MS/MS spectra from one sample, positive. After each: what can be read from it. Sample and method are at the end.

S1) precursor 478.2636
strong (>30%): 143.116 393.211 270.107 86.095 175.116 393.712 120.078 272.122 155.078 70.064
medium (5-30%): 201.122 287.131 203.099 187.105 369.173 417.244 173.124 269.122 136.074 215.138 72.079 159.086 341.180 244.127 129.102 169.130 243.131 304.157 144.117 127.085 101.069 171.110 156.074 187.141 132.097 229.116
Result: Likely formula C23H35N5O6 ([M+H]+, ion C23H36N5O6+). A better scan would help confirm this. Estimated probability 0.78. Elutes at 185 s.
Chance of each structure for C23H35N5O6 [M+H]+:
  CC(C)CC(NC(=O)C(CCC(N)=O)NC(=O)C(C)NC(=O)C(N)Cc1ccccc1)C(=O)O (in silico) 0.10
  something else 0.90

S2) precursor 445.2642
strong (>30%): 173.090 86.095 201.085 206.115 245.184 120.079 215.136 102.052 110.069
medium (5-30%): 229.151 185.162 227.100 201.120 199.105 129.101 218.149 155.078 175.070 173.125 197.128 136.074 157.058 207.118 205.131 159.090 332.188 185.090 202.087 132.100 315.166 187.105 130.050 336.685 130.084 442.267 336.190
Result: Main product ions: 201.085 C8H13N2O4+, 173.090 C7H13N2O3+, 86.095 C5H12N+. Likely formula C20H36N4O7 ([M+H]+, ion C20H37N4O7+). Estimated probability 0.87. Elutes at 185 s.

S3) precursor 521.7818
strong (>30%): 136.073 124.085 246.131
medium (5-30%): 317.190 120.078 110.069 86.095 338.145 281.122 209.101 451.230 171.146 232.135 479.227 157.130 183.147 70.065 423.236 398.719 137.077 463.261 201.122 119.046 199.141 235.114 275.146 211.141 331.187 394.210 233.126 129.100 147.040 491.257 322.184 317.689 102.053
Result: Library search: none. No confident formula. Small ions: 102.053 C4H8NO2+, 86.095 C5H12N+, 70.065 C4H8N+. Often a marker: 86.095 (leucine or isoleucine immonium); isomers are possible. Elutes at 188 s.

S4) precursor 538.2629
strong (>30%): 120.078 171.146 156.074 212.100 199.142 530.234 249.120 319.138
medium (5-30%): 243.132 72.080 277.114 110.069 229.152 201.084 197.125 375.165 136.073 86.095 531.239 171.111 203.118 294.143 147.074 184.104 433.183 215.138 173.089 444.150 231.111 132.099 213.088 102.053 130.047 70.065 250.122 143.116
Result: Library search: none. No confident formula. Small ions: 147.074 C5H11N2O3+, 102.053 C4H8NO2+, 86.095 C5H12N+, 72.080 C4H10N+, 70.065 C4H8N+. Often a marker: 86.095 (leucine or isoleucine immonium); isomers are possible. Elutes at 188 s.

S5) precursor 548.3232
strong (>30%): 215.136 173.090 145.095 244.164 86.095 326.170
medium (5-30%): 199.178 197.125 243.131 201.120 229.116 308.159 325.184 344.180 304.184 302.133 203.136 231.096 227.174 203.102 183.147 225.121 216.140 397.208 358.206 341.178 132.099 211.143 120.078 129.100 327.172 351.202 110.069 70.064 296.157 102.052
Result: Ion formula probably C24H46N5O9+. This ion alone may not settle the call. Estimated probability 0.58. Elutes at 188 s.

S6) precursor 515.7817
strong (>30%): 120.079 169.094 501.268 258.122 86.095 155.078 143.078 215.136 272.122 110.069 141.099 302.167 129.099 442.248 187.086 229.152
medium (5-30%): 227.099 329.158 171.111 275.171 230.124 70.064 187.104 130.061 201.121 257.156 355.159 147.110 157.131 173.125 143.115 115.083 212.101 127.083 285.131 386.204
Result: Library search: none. No confident formula. Small ions: 147.110 C6H15N2O2+, 86.095 C5H12N+, 70.064 C4H8N+. Often a marker: 86.095 (leucine or isoleucine immonium), 70.064 (proline immonium); isomers are possible. Elutes at 189 s.

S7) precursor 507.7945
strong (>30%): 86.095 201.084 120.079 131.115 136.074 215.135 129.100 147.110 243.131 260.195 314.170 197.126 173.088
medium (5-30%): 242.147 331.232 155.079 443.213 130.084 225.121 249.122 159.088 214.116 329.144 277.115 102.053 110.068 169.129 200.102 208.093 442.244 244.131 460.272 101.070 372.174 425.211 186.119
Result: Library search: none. No confident formula. Small ions: 147.110 C6H15N2O2+, 102.053 C4H8NO2+, 101.070 C4H9N2O+, 86.095 C5H12N+. Often a marker: 86.095 (leucine or isoleucine immonium); isomers are possible. Elutes at 189 s.

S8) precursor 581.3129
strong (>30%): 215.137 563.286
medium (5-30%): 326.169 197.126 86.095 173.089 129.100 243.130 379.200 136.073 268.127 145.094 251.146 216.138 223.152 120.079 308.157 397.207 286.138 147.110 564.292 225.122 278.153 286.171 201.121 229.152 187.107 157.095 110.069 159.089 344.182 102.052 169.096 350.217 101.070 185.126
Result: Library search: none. No confident formula. Small ions: 147.110 C6H15N2O2+, 101.070 C4H9N2O+, 86.095 C5H12N+. Often a marker: 86.095 (leucine or isoleucine immonium); isomers are possible. Elutes at 190 s.

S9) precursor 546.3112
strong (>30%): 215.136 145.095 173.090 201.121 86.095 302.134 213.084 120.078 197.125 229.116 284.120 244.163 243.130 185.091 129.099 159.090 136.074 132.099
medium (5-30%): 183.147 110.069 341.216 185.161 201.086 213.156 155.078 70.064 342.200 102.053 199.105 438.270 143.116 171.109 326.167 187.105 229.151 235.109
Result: Ion formula probably C24H44N5O9+. The call may need more than this one scan. Estimated probability 0.54. Elutes at 190 s.

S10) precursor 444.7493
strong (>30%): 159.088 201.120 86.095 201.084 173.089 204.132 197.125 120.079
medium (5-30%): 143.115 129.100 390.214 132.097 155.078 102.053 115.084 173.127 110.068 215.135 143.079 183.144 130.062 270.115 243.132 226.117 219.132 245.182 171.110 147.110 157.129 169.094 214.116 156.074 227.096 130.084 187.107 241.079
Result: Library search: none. No confident formula. Small ions: 147.110 C6H15N2O2+, 102.053 C4H8NO2+, 86.095 C5H12N+. Often a marker: 86.095 (leucine or isoleucine immonium); isomers are possible. Elutes at 192 s.

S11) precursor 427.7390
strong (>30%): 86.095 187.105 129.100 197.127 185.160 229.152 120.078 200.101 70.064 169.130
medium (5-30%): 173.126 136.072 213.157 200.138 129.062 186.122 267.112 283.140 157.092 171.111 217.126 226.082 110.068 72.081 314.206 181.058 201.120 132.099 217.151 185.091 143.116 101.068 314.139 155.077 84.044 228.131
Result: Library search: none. No confident formula. Small ions: 86.095 C5H12N+, 84.044 C4H6NO+, 72.081 C4H10N+, 70.064 C4H8N+. Often a marker: 86.095 (leucine or isoleucine immonium), 70.064 (proline immonium); isomers are possible. Elutes at 192 s.

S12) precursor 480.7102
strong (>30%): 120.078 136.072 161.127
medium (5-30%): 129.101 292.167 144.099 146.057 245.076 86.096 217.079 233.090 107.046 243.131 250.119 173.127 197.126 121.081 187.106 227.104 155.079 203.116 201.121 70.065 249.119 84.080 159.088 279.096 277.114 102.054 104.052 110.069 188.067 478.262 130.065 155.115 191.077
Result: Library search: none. No confident formula. Small ions: 130.065 C9H8N+, 102.054 C4H8NO2+, 86.096 C5H12N+, 84.080 C5H10N+, 70.065 C4H8N+. Often a marker: 86.096 (leucine or isoleucine immonium); isomers are possible. Elutes at 193 s.

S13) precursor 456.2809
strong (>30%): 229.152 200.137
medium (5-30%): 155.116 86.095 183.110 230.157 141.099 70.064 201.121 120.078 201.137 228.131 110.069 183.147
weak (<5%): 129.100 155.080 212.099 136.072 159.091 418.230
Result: Fragments: 229.152 C11H21N2O3+, 200.137 C9H18N3O2+, 155.116 C8H15N2O+, 86.095 C5H12N+. Likely formula C21H37N5O6 ([M+H]+, ion C21H38N5O6+). Estimated probability 0.89. Elutes at 195 s.

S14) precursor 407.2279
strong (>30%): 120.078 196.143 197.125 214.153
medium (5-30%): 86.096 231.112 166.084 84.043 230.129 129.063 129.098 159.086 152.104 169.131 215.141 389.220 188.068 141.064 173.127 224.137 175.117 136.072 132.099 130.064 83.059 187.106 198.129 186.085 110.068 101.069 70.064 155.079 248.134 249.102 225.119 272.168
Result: Fragments: 231.112 C13H15N2O2+, 214.153 C10H20N3O2+, 197.125 C10H17N2O2+, 196.143 C10H18N3O+, 166.084 C9H12NO2+, 86.096 C5H12N+. [M+H]+ of C20H30N4O5; a weak lead is Gln-Leu-Phe, CC(C)CC(NC(=O)C(N)CCC(N)=O)C(=O)NC(Cc1ccccc1)C(=O)O or something close to it. Likely class: Polypeptides. Estimated probability 0.52. Elutes at 195 s.
Chance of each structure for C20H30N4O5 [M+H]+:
  Gln-Leu-Phe, CC(C)CC(NC(=O)C(N)CCC(N)=O)C(=O)NC(Cc1ccccc1)C(=O)O 0.23
  Gln-Ile-Phe, CCC(C)C(NC(=O)C(N)CCC(N)=O)C(=O)NC(Cc1ccccc1)C(=O)O 0.11
  something else 0.66

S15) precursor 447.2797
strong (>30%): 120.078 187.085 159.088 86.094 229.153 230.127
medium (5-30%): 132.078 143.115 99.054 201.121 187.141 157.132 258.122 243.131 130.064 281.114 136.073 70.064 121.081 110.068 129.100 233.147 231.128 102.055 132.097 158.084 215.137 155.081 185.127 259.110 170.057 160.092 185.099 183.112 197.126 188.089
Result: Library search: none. No confident formula. Small ions: 102.055 C4H8NO2+, 86.094 C5H12N+, 70.064 C4H8N+. Often a marker: 86.094 (leucine or isoleucine immonium); isomers are possible. Elutes at 195 s.

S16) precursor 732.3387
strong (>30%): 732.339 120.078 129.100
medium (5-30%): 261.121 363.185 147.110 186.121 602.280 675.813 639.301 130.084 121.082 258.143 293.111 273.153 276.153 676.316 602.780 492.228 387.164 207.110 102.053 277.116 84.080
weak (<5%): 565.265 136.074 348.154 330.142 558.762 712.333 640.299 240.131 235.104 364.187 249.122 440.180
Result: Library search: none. Ranked ion formulas (unconfirmed): C30H50N7O14+ 0.16. Small ions: 147.110 C6H15N2O2+, 102.053 C4H8NO2+, 84.080 C5H10N+. Elutes at 196 s.

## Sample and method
Species: Mus musculus
MS platform: impact
This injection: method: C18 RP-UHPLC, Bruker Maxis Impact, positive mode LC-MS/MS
Tags: GNPS, Metabolomics, mus musculus
